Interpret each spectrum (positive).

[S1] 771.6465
388.3337 : 23
387.3307 : 154
386.3271 : 645 C22H44NO4+
369.3140 : 20
368.3179 : 78
281.2849 : 59
263.2734 : 10
137.1314 : 11
123.1167 : 12
109.1012 : 18
107.0524 : 41
106.0496 : 1000 C3H8NO3+
95.0851 : 10
88.0393 : 42 C3H6NO2+
Best ion formula, uncertain: C44H87N2O8+. This scan alone may not settle the call. Confidence 0.74. Retention 8.7 min.

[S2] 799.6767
402.3480 : 25
401.3462 : 176
400.3426 : 681 C23H46NO4+
384.3377 : 13
383.3353 : 109
382.3318 : 422 C23H44NO3+
364.3217 : 21
354.3383 : 12
282.2872 : 19
281.2842 : 88 C19H37O+
263.2738 : 11
121.0682 : 51
120.0651 : 1000 C4H10NO3+
109.1010 : 10
102.0546 : 127 C4H8NO2+
95.0849 : 11
Best ion formula, uncertain: C46H91N2O8+. Another ion of the same compound would help confirm this. Confidence 0.84. Retention 8.7 min.

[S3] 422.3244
422.3248 : 1000 C23H45NNaO4+ precursor
394.2989 : 22
372.2769 : 18
349.1618 : 24
309.1366 : 18
291.1560 : 38
237.1095 : 26 C11H18NaO4+
209.0765 : 22
143.0516 : 24
142.0475 : 237 C4H9NNaO3+
Best ion formula, uncertain: C23H45NNaO4+. Likely class: Carboxylic acids and derivatives. Confidence 0.71. Retention 8.7 min.

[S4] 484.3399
484.3398 : 1000 C28H47NNaO4+ precursor
295.1569 : 43
253.1076 : 62
237.1115 : 94 C13H17O4+
223.0946 : 43 C10H16NaO4+
204.0633 : 224 C9H11NNaO3+
179.0641 : 50
163.0712 : 56
123.0428 : 84
Tentatively CCCCCCCCCCCCCCCCCC(=O)NC(Cc1ccc(O)cc1)C(=O)OC or a related isomer (C28H47NO4, [M+Na]+). Likely class: Carboxylic acids and derivatives. Another ion of the same compound would help confirm this. Confidence 0.52. Retention 8.9 min.

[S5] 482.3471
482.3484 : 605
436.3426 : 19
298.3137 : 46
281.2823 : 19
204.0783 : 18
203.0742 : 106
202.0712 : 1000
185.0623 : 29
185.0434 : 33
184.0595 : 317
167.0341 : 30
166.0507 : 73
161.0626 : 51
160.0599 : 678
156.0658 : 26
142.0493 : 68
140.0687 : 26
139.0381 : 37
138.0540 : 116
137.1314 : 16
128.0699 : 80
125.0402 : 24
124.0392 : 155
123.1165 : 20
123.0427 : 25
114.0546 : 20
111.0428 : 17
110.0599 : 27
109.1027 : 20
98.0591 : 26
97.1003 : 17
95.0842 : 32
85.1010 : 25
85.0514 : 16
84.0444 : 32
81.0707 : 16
Low-mass fragments fit 142.0493 C6H8NO3+, 124.0392 C6H6NO2+. Retention 9.0 min.

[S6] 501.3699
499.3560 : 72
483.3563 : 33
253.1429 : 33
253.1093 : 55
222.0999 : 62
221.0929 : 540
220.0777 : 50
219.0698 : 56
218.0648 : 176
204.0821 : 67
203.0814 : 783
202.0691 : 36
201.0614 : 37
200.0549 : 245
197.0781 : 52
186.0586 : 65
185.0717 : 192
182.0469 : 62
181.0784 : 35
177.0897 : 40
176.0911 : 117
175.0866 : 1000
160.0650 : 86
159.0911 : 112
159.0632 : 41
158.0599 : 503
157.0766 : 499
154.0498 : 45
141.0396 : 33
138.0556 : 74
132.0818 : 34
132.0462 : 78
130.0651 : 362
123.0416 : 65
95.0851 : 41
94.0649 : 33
Low-mass fragments fit 159.0911 C10H11N2+, 130.0651 C9H8N+. Often a marker: 130.0651 (indole methylene); isomers are possible. Retention 8.9 min.

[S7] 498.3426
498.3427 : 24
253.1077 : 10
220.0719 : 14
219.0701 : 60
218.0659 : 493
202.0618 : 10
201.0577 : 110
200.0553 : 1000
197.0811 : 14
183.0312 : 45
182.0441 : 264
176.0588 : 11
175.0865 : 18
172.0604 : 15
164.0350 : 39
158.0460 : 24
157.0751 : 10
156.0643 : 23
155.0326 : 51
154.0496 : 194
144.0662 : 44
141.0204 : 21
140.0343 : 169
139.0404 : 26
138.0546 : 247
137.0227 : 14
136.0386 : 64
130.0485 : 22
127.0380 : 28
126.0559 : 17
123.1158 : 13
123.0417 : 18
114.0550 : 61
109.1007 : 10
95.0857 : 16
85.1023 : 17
Low-mass fragments fit 154.0496 C7H8NO3+, 140.0343 C6H6NO3+, 138.0546 C7H8NO2+, 114.0550 C5H8NO2+. Retention 9.0 min.

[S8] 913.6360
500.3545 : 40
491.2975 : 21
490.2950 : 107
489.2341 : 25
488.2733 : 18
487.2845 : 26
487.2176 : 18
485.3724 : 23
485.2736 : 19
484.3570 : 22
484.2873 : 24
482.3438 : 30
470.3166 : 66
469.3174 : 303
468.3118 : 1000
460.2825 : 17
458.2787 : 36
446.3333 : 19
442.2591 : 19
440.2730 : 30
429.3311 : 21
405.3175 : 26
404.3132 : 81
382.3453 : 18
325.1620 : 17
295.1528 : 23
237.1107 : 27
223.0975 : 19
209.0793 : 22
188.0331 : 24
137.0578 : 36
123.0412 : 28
Ion C48H94N2NaO8S2+, likely [2M+Na]+ of C24H47NO4S; structure open. Another ion of the same compound would help confirm this. Confidence 0.89. Retention 8.6 min.

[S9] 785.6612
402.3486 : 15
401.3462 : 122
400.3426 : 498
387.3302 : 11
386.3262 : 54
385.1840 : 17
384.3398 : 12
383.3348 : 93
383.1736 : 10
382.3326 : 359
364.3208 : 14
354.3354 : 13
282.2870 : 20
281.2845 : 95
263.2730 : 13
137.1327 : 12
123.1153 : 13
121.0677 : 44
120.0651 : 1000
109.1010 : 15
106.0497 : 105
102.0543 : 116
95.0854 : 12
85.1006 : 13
Low-mass fragments fit 120.0651 C4H10NO3+, 106.0497 C3H8NO3+, 102.0543 C4H8NO2+. Retention 8.7 min.

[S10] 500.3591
500.3523 : 27 C27H50NO7+ precursor
484.3565 : 27
483.3514 : 105
482.3473 : 339 C27H48NO6+
436.3480 : 15
281.2854 : 20
221.0857 : 57
220.0813 : 766 C8H14NO6+
218.0681 : 54
203.0733 : 60
202.0709 : 611 C8H12NO5+
185.0633 : 25
185.0441 : 22
184.0606 : 187 C8H10NO4+
181.0825 : 32
177.0652 : 16
172.0613 : 18
168.0303 : 24
167.0347 : 14
166.0476 : 29
161.0642 : 57
160.0604 : 1000 C6H10NO4+
156.0647 : 35
142.0481 : 55
140.0713 : 45
139.0382 : 18
138.0544 : 89 C7H8NO2+
128.0712 : 24
124.0393 : 69 C6H6NO2+
123.0431 : 31
122.0591 : 21
114.0527 : 18
109.1003 : 28
98.0598 : 23
85.0525 : 17
84.0445 : 18
Best ion formula, uncertain: C27H50NO7+. Confidence 0.51. Retention 8.5 min.

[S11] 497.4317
497.4265 : 145
495.4214 : 45
479.4180 : 47 C29H55N2O3+
380.3722 : 33
379.3612 : 41
295.1501 : 66
267.1243 : 40
253.1013 : 52
220.0805 : 115
218.1571 : 70
218.0686 : 56
217.1554 : 242
210.0850 : 42
209.0838 : 45
202.0694 : 88
201.1339 : 123
200.1287 : 1000 C10H18NO3+
199.1437 : 271 C10H19N2O2+
197.1258 : 67
195.1031 : 53
184.0614 : 45
181.0818 : 79
177.0914 : 50 C11H13O2+
166.0475 : 50
160.0595 : 127 C6H10NO4+
157.0549 : 34
147.1145 : 44
137.0554 : 72 C3H9N2O4+
123.1229 : 39
123.0791 : 34
123.0417 : 84
118.0837 : 44
101.0818 : 38
101.0585 : 117
100.0754 : 884 C5H10NO+
84.0821 : 56
Best ion formula, uncertain: C29H57N2O4+. Confidence 0.88. Retention 8.8 min.

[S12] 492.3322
492.3308 : 22 C28H46NO6+ precursor
490.4109 : 16
489.3670 : 21
298.3107 : 61 C19H40NO+
213.0584 : 67
212.0555 : 664 C9H10NO5+
197.0349 : 26
196.0329 : 95
195.0286 : 552 C9H7O5+
194.0443 : 373 C9H8NO4+
181.0851 : 14
177.0179 : 53 C9H5O4+
168.0648 : 31
167.0502 : 54
166.0495 : 434 C8H8NO3+
151.0379 : 37
150.0499 : 16
149.0219 : 98
148.0387 : 307 C8H6NO2+
140.0415 : 90
139.0385 : 1000 C7H7O3+
138.0554 : 42 C7H8NO2+
125.0206 : 14
123.0419 : 34
120.0448 : 13
111.0477 : 16
95.0845 : 28
85.1026 : 25
83.0845 : 20
81.0706 : 19
Best ion formula, uncertain: C28H46NO6+. Confidence 0.84. Retention 8.7 min.

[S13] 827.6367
464.3310 : 19
444.3644 : 16
443.3597 : 63
442.3541 : 310
424.3449 : 18
415.3253 : 46
414.3212 : 196 C23H44NO5+
397.3138 : 14
396.3142 : 69
387.1997 : 16
386.3269 : 38
386.1872 : 11
385.1837 : 26
383.2103 : 13
383.1710 : 23
323.1485 : 12
282.2915 : 15
281.2850 : 42
235.0956 : 15
223.0923 : 12
179.0668 : 11
163.0762 : 23
162.0764 : 464 C6H12NO4+
146.0717 : 11
145.0687 : 34
144.0656 : 606 C6H10NO3+
137.0544 : 12
135.0492 : 39
134.0446 : 1000 C4H8NO4+
116.0715 : 46
116.0332 : 65 C4H6NO3+
109.1016 : 12
106.0504 : 30
98.0589 : 27
95.0852 : 24
88.0404 : 36
Ion C46H87N2O10+, likely [2M+H]+ of C23H43NO5; structure open. Another ion of the same compound would help confirm this. Confidence 0.83. Retention 8.6 min.

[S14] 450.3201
450.3250 : 136
384.3373 : 110
383.3374 : 321
382.3329 : 185
337.3317 : 81
233.1158 : 33
183.0852 : 54
182.0822 : 293
170.0423 : 38
168.0504 : 60
166.0546 : 130
165.0547 : 650 C9H9O3+
151.0294 : 38
149.0261 : 93
147.0433 : 44 C9H7O2+
137.0800 : 64
136.0760 : 1000 C8H10NO+
124.0448 : 62
123.0436 : 127 C7H7O2+
119.0500 : 89
112.0745 : 52 C6H10NO+
109.0989 : 33
102.0535 : 40
Best ion formula, uncertain: C24H45NNaO5+. Another ion of the same compound would help confirm this. Confidence 0.89. Retention 8.6 min.

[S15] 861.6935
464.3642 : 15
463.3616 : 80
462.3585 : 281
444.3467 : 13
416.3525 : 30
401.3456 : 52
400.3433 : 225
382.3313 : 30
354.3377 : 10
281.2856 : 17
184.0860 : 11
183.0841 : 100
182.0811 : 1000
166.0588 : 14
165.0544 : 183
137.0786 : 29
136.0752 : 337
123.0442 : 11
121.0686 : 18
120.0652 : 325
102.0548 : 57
Low-mass fragments fit 120.0652 C4H10NO3+, 102.0548 C4H8NO2+. Retention 8.8 min.

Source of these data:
MS platform: maXis
Preparation in this study: Fatty acids chemically coupled to amines; crude mixtures analysed by LC-MS/MS on a Bruker maXis Q-ToF in positive mode, Kinetex polar C18 column, water/acetonitrile with 0.1% formic acid gradient.
Study design: Crude synthetic mixtures of N-acyl amides, made with fatty acids of different chain lengths and unsaturation, were analysed by LC-MS/MS. The spectra serve as reference standards for reverse metabolomics searches of public datasets. There is no biological comparison.
Sample: method: LC-MS/MS positive mode, maXis Q-ToF; material: synthetic N-acyl amide mixture from C19:0 fatty acid; run type: standard
Project: Synthetic mixtures of acyl amides
Keywords: acyl amides, lipid
MassIVE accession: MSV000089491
